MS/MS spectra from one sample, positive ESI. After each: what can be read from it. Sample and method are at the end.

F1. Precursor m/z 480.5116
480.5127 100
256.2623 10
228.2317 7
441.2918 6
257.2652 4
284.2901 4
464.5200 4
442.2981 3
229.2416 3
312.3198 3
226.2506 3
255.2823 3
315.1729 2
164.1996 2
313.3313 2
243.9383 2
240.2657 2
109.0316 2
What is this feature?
Best ion formula, uncertain: C32H66NO+. This scan alone may not settle the call. Eluted at 11.4 min.

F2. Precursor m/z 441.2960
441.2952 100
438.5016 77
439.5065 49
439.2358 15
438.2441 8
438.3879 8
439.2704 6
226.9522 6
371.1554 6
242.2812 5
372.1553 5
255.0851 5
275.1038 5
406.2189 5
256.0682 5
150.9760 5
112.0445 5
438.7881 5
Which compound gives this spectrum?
Best ion formula, uncertain: C26H42NaO4+. This scan alone may not settle the call. Some main peaks are unassigned, so the spectrum may be mixed. Eluted at 11.1 min.

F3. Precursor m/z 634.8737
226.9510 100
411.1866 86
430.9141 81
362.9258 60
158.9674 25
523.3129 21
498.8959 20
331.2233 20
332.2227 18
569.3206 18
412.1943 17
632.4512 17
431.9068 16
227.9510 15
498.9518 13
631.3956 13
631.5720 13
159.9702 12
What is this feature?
Reads as inorganic or metal-containing ion. This scan alone may not settle the call. Eluted at 12.0 min.

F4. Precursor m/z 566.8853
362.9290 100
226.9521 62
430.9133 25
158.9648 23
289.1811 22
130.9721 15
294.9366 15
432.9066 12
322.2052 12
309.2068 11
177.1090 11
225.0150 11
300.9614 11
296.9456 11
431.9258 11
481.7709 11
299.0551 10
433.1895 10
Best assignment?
Reads as inorganic or metal-containing ion. This scan alone may not settle the call. Eluted at 10.8 min.

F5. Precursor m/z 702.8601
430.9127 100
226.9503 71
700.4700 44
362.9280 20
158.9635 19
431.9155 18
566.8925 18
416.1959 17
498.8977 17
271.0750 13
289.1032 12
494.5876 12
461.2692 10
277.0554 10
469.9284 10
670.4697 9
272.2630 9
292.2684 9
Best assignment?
Reads as salt cluster ion (C10H6O16F6Na9+). This scan alone may not settle the call. Eluted at 11.1 min.

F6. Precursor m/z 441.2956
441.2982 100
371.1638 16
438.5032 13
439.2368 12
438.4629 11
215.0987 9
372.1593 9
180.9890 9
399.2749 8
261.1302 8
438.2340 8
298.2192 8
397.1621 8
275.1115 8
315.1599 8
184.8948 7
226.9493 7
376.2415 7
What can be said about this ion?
Best ion formula, uncertain: C26H42NaO4+. This scan alone may not settle the call. Eluted at 11.6 min.

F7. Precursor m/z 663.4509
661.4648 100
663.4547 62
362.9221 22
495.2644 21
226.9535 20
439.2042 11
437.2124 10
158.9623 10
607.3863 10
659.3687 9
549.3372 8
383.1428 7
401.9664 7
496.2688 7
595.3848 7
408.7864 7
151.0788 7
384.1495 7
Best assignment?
Best ion formula, uncertain: C42H64O4P+. This scan alone may not settle the call. Eluted at 12.0 min.

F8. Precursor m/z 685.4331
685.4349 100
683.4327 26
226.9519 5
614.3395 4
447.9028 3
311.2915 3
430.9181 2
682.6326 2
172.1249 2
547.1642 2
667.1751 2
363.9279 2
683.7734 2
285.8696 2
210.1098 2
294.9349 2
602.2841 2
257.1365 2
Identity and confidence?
The ion is C42H63NaO4P+. This ion alone may not settle the call. Eluted at 11.8 min.

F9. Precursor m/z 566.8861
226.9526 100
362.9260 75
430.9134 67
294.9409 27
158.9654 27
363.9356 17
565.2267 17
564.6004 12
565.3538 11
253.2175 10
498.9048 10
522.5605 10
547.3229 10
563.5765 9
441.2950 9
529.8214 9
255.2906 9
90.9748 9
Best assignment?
Reads as inorganic or metal-containing ion. This scan alone may not settle the call. Eluted at 11.3 min.

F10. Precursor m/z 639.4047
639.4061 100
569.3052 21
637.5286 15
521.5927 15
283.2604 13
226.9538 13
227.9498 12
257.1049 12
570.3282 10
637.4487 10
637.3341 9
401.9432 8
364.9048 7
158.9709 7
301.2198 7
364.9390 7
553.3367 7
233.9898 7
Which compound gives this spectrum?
Best ion formula, uncertain: C33H60NaO10+. This scan alone may not settle the call. Eluted at 11.5 min.

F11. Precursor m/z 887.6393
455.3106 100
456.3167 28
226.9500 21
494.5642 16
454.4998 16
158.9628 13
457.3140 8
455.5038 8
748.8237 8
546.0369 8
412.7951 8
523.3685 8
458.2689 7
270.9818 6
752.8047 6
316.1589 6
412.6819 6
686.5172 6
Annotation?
Best ion formula, uncertain: C54H88NaO8+. This scan alone may not settle the call. Eluted at 10.9 min.
Annotated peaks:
  523.3685 C30H51O7+

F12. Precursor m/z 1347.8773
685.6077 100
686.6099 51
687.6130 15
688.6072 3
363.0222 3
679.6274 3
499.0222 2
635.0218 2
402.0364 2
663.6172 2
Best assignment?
Best ion formula, uncertain: C84H126NaO8P2+. This ion alone may not settle the call. Some main peaks are unassigned, so the spectrum may be mixed. Eluted at 11.9 min.

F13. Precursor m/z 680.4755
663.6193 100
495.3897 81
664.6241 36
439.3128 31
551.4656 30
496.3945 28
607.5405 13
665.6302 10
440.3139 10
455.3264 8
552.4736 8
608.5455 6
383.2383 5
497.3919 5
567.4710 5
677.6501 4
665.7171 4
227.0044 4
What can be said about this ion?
Best ion formula, uncertain: C42H67NO4P+. This scan alone may not settle the call. Eluted at 11.9 min.
Annotated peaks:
  551.4656 C41H59+

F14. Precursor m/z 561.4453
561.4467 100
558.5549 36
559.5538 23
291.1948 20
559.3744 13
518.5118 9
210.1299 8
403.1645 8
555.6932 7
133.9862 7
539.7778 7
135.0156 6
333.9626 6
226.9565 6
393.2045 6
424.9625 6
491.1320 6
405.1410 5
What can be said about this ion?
Best ion formula, uncertain: C33H62NaO5+. This ion alone may not settle the call. Eluted at 11.7 min.

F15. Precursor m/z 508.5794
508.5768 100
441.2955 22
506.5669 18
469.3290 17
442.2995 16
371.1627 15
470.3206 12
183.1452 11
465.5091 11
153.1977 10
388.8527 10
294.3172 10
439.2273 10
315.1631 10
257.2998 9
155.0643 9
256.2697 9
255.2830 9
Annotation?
Best ion formula, uncertain: C35H74N+. This scan alone may not settle the call. Eluted at 11.6 min.

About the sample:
Organism or sample type: Cyanobacteria
Acquired on: maXis
Preparation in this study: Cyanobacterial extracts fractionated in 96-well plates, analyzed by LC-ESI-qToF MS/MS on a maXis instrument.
Run details: method: LC-ESI-qToF MS/MS, maXis
Data set: Cyanobacteria
